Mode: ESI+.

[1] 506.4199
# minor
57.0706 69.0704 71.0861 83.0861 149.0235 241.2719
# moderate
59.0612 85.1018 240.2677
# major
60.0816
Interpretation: Ion formula probably C31H56NO4+. This spectrum alone may not be enough to confirm it. Confidence 0.66. Observed at 16.3 min.

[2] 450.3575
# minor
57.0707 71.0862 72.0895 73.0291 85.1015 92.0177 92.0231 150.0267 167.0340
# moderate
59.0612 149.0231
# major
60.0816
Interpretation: Fragments with one fitting formula: 85.1015 C6H13+, 71.0862 C5H11+. No confident formula. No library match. Observed at 16.3 min.

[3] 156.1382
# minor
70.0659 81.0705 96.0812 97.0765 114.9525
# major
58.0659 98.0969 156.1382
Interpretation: Peaks explained: 98.0969 C6H12N+, 96.0812 C6H10N+, 58.0659 C3H8N+. Tentatively Triacetonamine, CC1(C)CC(=O)CC(C)(C)N1 (C9H17NO, [M+H]+). Confidence 0.66. Observed at 16.3 min.
Possible structures for C9H17NO [M+H]+ (probability): Triacetonamine, CC1(C)CC(=O)CC(C)(C)N1 (0.66); something else (0.34)

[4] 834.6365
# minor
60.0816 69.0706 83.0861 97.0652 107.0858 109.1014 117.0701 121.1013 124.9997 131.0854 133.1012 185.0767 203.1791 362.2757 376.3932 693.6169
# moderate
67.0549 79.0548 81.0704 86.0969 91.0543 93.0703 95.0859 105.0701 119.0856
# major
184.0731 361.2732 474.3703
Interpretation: Fragments: 184.0731 C5H15NO4P+, 81.0704 C6H9+, 67.0549 C5H7+. Ion formula probably C49H89NO7P+. Confidence 0.80. Observed at 16.3 min.

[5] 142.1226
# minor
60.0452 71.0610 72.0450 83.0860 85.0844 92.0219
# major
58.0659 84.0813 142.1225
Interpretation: Fragment formulas: 84.0813 C5H10N+, 72.0450 C3H6NO+, 58.0659 C3H8N+. C8H16NO+; most likely C8H15NO as [M+H]+. No structure assigned. Confidence 0.72. Observed at 16.3 min.

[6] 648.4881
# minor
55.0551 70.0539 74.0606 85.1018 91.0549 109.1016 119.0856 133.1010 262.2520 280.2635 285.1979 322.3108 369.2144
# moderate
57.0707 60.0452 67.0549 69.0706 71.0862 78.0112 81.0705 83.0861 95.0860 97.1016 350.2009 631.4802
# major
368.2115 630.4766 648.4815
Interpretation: Fragments with one fitting formula: 97.1016 C7H13+, 95.0860 C7H11+, 85.1018 C6H13+, 83.0861 C6H11+, 81.0705 C6H9+, 71.0862 C5H11+, 69.0706 C5H9+, 67.0549 C5H7+. No confident formula. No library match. Observed at 16.3 min.

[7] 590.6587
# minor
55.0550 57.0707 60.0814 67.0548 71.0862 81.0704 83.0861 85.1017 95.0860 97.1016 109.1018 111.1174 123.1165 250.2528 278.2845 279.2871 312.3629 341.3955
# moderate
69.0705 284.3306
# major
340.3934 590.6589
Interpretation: Ion formula probably C41H84N+. Observed at 16.3 min.

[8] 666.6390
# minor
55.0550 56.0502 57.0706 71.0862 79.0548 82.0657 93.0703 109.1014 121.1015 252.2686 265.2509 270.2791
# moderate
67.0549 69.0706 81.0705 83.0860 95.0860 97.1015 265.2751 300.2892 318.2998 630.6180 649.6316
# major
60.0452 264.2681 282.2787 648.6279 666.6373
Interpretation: Fragments with one fitting formula: 109.1014 C8H13+, 97.1015 C7H13+, 95.0860 C7H11+, 83.0860 C6H11+, 81.0705 C6H9+, 71.0862 C5H11+, 69.0706 C5H9+, 67.0549 C5H7+. No confident formula. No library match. Observed at 16.3 min.

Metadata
Organism: Homo sapiens
Instrument: Q-Exactive MS
Study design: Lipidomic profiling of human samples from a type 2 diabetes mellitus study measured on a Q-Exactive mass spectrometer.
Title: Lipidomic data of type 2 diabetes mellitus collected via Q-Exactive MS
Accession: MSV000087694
